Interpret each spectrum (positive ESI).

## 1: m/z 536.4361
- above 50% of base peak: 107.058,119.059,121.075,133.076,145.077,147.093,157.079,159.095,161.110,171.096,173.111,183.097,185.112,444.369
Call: Small ions: 133.076 C8H9N2+. tR 7.2 min.

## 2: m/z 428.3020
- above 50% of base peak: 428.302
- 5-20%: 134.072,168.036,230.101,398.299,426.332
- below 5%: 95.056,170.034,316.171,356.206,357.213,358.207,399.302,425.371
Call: Small ions: 134.072 C7H8N3+. tR 7.2 min.

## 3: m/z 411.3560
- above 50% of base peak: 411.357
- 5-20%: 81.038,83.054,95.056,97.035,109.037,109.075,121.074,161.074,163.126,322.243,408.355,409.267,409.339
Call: No annotation. tR 7.3 min.

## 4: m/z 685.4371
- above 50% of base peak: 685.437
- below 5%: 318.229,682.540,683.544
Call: Best ion formula, uncertain: C42H63NaO4P+. Another ion of the same compound would help confirm this. tR 7.9 min.

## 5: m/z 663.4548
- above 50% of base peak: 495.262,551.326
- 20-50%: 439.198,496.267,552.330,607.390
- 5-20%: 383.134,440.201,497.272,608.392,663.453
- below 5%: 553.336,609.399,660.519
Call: The ion is C42H64O4P+. This scan alone may not settle the call. tR 7.9 min.

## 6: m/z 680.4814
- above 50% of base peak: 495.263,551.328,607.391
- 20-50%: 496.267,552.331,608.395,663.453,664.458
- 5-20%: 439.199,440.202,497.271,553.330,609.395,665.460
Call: Likely Tris(2,4-di-tert-butylphenyl)phosphate, CC(C)(C)c1ccc(OP(=O)(Oc2ccc(C(C)(C)C)cc2C(C)(C)C)Oc2ccc(C(C)(C)C)cc2C(C)(C)C)c(C(C)(C)C)c1 (C42H63O4P, [M+NH4]+). tR 8.0 min.

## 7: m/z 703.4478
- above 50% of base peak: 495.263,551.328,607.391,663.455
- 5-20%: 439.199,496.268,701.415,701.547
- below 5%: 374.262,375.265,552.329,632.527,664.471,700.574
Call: Best ion formula, uncertain: C42H65NaO5P+. tR 8.1 min.
Peaks:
- 495.263: C28H41NaO4P+
- 551.328: C34H48O4P+
- 663.455: C42H64O4P+

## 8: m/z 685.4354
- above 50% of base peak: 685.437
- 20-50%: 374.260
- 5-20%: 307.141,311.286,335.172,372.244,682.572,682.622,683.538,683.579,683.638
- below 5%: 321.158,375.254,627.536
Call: The ion is C42H63NaO4P+. Another ion of the same compound would help confirm this. tR 8.6 min.

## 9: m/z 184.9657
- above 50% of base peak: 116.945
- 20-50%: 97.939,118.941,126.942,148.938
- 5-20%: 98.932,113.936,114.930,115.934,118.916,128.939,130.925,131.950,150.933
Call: Likely inorganic or metal-containing ion. tR 9.8 min.

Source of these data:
Organism: Lyngbya sp.
Instrument: impact HD
Sample: shrimp association: shrimp; material: cyanobacterial biomass; latitude and longitude as deposited: 10.26 S, 150.77 E; extract: dichloromethane-methanol (2:1); setting: Papua New Guinea
Data set: Moorena bouillonii extracts
Accession: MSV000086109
